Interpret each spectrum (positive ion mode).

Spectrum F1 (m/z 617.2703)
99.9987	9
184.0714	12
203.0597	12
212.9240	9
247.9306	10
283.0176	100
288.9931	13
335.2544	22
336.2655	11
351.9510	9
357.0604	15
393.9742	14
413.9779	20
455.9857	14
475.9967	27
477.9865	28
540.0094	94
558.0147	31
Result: The ion is C27H47NaO12P+. A better scan would help confirm this. Much of the strong signal is not assigned to this ion. Elutes at 5.3 min.

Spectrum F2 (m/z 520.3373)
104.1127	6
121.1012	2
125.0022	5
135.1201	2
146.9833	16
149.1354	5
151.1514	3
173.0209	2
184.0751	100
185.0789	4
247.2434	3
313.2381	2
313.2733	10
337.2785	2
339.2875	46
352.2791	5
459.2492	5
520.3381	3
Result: Tentatively the lipid LPC 18:2 (C26H50NO7P, [M+H]+). Elutes at 5.9 min.
Peaks: 313.2733: C19H37O3+ | 184.0751: C5H15NO4P+

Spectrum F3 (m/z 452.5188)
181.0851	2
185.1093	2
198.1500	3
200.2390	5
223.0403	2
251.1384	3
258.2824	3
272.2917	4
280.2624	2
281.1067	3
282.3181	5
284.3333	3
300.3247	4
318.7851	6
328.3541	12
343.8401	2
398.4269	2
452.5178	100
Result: Ion formula probably C31H66N+. A better scan would help confirm this. Elutes at 12.1 min.

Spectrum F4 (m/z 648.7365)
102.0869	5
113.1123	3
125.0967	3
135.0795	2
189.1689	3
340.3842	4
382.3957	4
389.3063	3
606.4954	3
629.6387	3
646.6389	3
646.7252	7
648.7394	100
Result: Ion formula probably C45H94N+. Elutes at 10.6 min.

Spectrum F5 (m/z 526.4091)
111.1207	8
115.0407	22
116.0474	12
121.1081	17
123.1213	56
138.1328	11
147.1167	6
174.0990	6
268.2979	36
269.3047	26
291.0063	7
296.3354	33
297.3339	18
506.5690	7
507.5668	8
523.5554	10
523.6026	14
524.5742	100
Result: Ion formula probably C30H56NO6+. Much of the strong signal is not assigned to this ion. Elutes at 9.0 min.

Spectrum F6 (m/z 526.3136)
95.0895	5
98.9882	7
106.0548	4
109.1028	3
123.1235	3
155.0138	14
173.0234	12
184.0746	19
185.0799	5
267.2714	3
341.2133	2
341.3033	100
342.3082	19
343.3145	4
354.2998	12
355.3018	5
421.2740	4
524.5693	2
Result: The ion is C24H49NO9P+. Elutes at 6.4 min.

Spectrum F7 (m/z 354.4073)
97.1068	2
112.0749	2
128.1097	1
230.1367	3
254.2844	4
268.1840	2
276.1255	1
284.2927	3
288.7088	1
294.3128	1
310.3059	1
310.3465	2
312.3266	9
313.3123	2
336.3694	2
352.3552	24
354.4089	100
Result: Ion formula probably C24H52N+. Elutes at 9.0 min.

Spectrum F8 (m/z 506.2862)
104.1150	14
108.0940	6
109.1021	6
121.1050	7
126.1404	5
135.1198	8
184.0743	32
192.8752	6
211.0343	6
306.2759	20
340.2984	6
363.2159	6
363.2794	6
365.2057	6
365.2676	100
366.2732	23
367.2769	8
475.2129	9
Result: Ion formula probably C24H45NO8P+. A better scan would help confirm this. Elutes at 6.0 min.

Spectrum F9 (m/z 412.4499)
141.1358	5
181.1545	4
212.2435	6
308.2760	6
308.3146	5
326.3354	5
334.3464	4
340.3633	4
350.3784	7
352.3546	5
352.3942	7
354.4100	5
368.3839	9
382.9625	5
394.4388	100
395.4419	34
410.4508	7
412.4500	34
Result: Ion formula probably C27H58NO+. Elutes at 9.5 min.

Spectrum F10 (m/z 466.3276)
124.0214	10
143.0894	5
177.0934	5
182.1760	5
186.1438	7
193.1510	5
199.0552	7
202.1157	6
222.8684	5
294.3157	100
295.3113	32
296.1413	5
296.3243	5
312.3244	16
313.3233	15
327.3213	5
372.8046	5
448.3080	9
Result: Likely the lipid LPE O-18:1 (C23H48NO6P, [M+H]+). Elutes at 6.8 min.
Peaks: 294.3157: C20H40N+

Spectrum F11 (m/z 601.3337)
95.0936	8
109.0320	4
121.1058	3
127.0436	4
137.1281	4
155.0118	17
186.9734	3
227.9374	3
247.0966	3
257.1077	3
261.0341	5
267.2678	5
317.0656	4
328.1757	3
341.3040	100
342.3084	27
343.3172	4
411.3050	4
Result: The ion is C27H54O12P+. A better scan would help confirm this. Elutes at 6.3 min.

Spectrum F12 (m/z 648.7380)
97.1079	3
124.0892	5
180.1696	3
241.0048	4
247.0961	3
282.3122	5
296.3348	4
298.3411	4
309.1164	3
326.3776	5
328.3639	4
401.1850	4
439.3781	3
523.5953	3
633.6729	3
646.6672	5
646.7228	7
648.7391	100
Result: Ion formula probably C45H94N+. Elutes at 12.0 min.

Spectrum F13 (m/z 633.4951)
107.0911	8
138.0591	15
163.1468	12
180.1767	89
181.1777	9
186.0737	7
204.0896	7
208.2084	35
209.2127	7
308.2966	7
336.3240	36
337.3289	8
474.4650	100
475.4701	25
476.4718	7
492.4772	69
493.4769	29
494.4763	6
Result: The ion is C34H70N2O6P+. Elutes at 8.3 min.
Peaks: 493.4769: C31H61N2O2+ | 492.4772: C32H62NO2+ | 308.2966: C20H38NO+ | 208.2084: C14H26N+ | 180.1767: C12H22N+

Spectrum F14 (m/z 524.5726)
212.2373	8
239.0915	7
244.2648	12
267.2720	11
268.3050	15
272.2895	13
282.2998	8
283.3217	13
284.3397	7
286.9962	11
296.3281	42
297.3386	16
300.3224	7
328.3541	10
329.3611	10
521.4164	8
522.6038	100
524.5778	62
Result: Ion formula probably C35H74NO+. A better scan would help confirm this. Much of the strong signal is not assigned to this ion. Elutes at 10.1 min.

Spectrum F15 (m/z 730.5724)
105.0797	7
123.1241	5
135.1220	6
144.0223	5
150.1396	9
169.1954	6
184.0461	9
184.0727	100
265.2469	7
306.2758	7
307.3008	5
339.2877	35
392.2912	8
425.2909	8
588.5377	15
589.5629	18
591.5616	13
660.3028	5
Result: Ion formula probably C41H81NO7P+. Likely class: Glycerophospholipids. Elutes at 7.5 min.
Peaks: 588.5377: C38H70NO3+ | 307.3008: C21H39O+ | 184.0727: C9H12O4+• | 169.1954: C12H25+

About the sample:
Organisms in the study include: Trachymyrmex septentrionalis, Trichoderma sp. JKS1884
Instrument: maXis
Study design: Fungus gardens of the fungus-growing ant Trachymyrmex septentrionalis were treated with Trichoderma sp. JKS1884 or PBS control or left untreated (dry), with or without ants. Fungus garden and ant extracts were sampled at day 0, 2 and 4 to follow metabolite changes during colonization.
Run details: treatment: PBS control; material: ants; time: day 0; extract: dichloromethane:methanol 2:1
Study: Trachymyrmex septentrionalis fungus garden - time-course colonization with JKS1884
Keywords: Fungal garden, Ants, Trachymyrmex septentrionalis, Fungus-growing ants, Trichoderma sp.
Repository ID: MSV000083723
